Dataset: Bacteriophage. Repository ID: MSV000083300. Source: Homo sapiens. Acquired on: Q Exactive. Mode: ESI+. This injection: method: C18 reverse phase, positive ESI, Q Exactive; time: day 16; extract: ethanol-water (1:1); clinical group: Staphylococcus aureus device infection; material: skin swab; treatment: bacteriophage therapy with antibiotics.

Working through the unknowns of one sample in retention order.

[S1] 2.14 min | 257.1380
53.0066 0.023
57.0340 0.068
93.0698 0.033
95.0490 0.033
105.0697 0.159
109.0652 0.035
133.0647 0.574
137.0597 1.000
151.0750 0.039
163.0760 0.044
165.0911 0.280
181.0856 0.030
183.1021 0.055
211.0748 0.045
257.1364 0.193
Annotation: Tentatively 2-[4-(3-Hydroxypropyl)-2-methoxyphenoxy]-1,3-propanediol, COc1cc(CCCO)ccc1OC(CO)CO (C13H20O5, [M+H]+). Confidence 0.64.
Chance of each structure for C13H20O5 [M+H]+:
2-[4-(3-Hydroxypropyl)-2-methoxyphenoxy]-1,3-propanediol, COc1cc(CCCO)ccc1OC(CO)CO, p=64%
other, p=36%

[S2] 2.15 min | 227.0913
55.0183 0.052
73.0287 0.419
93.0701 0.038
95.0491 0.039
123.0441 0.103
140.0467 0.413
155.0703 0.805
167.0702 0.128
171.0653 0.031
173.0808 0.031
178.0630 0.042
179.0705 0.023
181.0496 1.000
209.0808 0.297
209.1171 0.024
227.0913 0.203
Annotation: Neutral losses: H2O to 209.0808, C2H6O to 181.0496, C2H4O2 to 167.0702. Likely COc1cc(C(=O)CCO)cc(OC)c1O (C11H14O5, [M+H]+). Class: Organooxygen compounds. Confidence 0.73.
Chance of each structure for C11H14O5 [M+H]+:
COc1cc(C(=O)CCO)cc(OC)c1O, p=73%
other, p=27%

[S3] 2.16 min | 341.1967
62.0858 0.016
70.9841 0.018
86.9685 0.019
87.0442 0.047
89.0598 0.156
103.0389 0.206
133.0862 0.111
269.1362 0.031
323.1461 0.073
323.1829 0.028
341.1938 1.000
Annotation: By mass alone: 133.0862 C6H13O3+, 103.0389 C4H7O3+, 89.0598 C4H9O2+, 87.0442 C4H7O2+. Ranked ion formulas (unconfirmed): C18H29O6+ (58% of fragment height). The first would be C18H28O6 as [M+H]+. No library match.

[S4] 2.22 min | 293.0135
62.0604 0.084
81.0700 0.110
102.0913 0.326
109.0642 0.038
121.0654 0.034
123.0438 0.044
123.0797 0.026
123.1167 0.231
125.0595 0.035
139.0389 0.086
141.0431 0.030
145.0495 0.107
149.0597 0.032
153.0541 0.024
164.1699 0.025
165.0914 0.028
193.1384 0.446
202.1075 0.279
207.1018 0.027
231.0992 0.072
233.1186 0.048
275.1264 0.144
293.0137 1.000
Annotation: The ion is C9H10N4NaO2S2+. Another ion of the same compound would help confirm this.

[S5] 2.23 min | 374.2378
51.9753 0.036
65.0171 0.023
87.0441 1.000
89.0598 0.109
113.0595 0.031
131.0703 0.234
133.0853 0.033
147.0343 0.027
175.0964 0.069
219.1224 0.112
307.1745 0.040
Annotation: Ion formula probably C15H36NO9+. Confidence 0.66.
Chance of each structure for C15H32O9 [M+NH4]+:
COC(O)COCCOCCOCCOCCOCCOCCO, p=41%
other, p=59%

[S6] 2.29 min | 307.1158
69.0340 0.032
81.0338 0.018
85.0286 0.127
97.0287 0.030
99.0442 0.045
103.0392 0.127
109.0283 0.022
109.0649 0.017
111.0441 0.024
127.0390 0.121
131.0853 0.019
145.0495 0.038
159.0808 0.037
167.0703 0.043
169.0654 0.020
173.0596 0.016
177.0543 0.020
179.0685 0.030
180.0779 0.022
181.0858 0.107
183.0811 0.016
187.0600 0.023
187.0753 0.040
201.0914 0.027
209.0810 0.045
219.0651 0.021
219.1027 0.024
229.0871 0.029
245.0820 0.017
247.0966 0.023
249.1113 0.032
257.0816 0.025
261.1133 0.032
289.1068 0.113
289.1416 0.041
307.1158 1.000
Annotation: Ion formula probably C14H20NaO6+. A better scan would help confirm this. Confidence 0.72.
Chance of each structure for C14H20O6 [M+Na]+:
C=C(C)C(=O)OCCOC(=O)C1CCCCC1C(=O)O, p=11%
other, p=89%

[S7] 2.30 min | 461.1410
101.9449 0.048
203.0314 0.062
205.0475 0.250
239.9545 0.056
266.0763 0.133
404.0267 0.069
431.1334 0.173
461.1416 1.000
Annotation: C21H26NaO10+; most likely C21H26O10 as [M+Na]+. No structure assigned. Confidence 0.76.

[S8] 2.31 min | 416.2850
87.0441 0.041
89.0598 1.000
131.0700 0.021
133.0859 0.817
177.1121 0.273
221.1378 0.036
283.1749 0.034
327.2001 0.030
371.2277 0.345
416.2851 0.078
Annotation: Neutral losses: C2H7N to 371.2277. C18H42NO9+; most likely C18H38O9 as [M+NH4]+. No structure assigned. Class: Organooxygen compounds. Confidence 0.84.
Chance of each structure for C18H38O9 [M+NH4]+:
3,6,9,12,15,18,21,24-octaoxahexacosan-1-ol, CCOCCOCCOCCOCCOCCOCCOCCOCCO, p=41%
other, p=59%

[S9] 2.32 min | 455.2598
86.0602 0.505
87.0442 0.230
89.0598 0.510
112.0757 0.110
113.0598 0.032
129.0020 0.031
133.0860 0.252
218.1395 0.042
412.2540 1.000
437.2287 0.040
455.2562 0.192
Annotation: Neutral losses: HNCO to 412.2540. By mass alone: 133.0860 C6H13O3+, 112.0757 C6H10NO+, 89.0598 C4H9O2+, 87.0442 C4H7O2+, 86.0602 C4H8NO+. Ranked ion formulas (unconfirmed): C19H39N2O10+ (87% of fragment height). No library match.

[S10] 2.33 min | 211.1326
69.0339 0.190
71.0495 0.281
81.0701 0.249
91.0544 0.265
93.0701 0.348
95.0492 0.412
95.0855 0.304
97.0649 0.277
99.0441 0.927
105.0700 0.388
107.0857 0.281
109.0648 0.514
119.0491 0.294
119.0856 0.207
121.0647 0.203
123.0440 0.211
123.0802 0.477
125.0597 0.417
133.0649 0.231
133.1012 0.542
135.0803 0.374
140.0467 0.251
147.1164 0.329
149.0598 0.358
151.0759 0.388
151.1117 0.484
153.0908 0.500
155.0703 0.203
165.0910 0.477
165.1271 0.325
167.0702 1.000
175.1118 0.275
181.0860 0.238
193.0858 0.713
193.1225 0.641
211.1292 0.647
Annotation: Neutral losses: H2O to 193.1225, C2H6O to 165.0910, C2H4O2 to 151.1117, CH2O2 + H2O to 147.1164. By mass alone: 167.0702 C9H11O3+, 165.0910 C10H13O2+, 151.1117 C10H15O+, 133.1012 C10H13+, 125.0597 C7H9O2+, 123.0802 C8H11O+, 109.0648 C7H9O+, 99.0441 C5H7O2+. Formula: undetermined. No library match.

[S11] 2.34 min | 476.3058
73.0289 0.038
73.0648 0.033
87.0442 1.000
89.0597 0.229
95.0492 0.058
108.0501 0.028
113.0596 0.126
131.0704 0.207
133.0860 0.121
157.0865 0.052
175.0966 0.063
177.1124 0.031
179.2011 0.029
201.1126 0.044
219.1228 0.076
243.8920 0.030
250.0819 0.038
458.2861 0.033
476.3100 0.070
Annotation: Likely decaethylene glycol, OCCOCCOCCOCCOCCOCCOCCOCCOCCOCCO (C20H42O11, [M+NH4]+). Confidence 0.72.
Chance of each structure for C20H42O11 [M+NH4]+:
decaethylene glycol, OCCOCCOCCOCCOCCOCCOCCOCCOCCOCCO, p=72%
COC(COCCOCCOCCOCCOCCOCCOCCOCCO)OC, p=3%
other, p=25%

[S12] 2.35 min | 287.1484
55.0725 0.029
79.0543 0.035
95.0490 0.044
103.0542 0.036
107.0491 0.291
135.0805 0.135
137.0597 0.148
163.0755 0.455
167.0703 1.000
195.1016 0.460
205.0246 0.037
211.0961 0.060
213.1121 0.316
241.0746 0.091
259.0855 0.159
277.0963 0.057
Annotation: Tentatively COc1cc(CCCO)cc(OC)c1OC(CO)CO (C14H22O6, [M+H]+). Class: Benzene and substituted derivatives. Confidence 0.66.
Chance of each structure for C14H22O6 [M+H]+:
COc1cc(CCCO)cc(OC)c1OC(CO)CO, p=66%
other, p=34%

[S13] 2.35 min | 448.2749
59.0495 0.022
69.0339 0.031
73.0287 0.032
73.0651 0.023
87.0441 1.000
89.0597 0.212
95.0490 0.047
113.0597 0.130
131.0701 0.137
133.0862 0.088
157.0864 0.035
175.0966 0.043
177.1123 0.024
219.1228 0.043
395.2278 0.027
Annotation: Ion formula probably C18H42NO11+. Confidence 0.66.

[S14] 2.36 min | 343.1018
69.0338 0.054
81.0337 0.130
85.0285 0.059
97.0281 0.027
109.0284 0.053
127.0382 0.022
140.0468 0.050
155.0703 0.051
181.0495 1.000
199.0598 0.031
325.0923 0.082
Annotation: Neutral losses: C6H10O5 to 181.0495. [M+H-H2O]+ of C15H20O10; a weak lead is COc1cc(C(=O)OCC2OC(O)C(O)C(O)C2O)cc(OC)c1O or something close to it. Confidence 0.59.
Chance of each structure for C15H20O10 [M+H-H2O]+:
COc1cc(C(=O)OCC2OC(O)C(O)C(O)C2O)cc(OC)c1O, p=59%
Benzoic acid + 1O, 2MeO, O-Hex, COc1cc(C(=O)OC2OC(CO)C(O)C(O)C2O)cc(OC)c1O, p=5%
other, p=36%

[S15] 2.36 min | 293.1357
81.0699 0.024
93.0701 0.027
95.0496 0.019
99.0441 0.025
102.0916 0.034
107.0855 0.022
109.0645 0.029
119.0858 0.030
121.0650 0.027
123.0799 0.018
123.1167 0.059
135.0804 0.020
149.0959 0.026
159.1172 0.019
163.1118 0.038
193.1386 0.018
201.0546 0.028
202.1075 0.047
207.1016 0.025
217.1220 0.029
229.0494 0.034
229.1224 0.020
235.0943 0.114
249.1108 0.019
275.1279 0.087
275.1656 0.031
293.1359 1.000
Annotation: C14H22NaO5+; most likely C14H22O5 as [M+Na]+. No structure assigned. A better scan would help confirm this. Confidence 0.83.
